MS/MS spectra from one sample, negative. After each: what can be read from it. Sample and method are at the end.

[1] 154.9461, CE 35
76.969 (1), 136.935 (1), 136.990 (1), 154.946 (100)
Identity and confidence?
Reads as inorganic or metal-containing ion. This scan alone may not settle the call. (p = 0.78). Retention 11.5 min.

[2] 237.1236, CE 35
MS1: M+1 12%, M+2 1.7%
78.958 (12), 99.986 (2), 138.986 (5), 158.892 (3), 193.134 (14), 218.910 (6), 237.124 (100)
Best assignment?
Tentative composition C12H17N2O3-. This scan alone may not settle the call. Retention 11.5 min.

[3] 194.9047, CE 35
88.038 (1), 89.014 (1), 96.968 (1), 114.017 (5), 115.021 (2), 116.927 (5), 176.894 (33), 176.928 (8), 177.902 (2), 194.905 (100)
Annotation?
Reads as inorganic or metal-containing ion. (p = 0.80). Retention 11.2 min.

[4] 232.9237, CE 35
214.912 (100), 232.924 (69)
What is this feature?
Reads as inorganic or metal-containing ion. (p = 0.65). Retention 11.4 min.

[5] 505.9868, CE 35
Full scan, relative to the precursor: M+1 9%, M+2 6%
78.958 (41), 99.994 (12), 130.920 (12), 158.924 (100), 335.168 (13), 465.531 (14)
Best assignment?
Tentative composition C10H15N5O13P3-. Some main peaks are unassigned, so the spectrum may be mixed. Retention 11.4 min.

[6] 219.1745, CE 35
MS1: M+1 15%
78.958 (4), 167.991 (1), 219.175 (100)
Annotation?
Tentative composition C15H23O-. This scan alone may not settle the call. Retention 11.3 min.

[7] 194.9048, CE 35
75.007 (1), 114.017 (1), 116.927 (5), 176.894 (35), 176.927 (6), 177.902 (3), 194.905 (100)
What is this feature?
Reads as inorganic or metal-containing ion. (p = 0.80). Retention 11.6 min.

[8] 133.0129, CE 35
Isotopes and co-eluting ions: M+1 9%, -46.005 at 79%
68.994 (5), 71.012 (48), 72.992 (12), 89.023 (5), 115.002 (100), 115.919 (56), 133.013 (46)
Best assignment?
Neutral losses: H2O to 115.002, C2H4O2 to 72.992. Formula: undetermined. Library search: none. Retention 11.5 min.

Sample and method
Organism or sample type: Mus musculus
Instrument: Thermo Q Exactive Orbitrap
This injection: genotype: wild type; material: placenta; method: HILIC, polarity switching, 13C-glucose tracing; chromatography: HILIC; SeQuant ZIC-HILIC (150 x 2.1mm,5um)
Title: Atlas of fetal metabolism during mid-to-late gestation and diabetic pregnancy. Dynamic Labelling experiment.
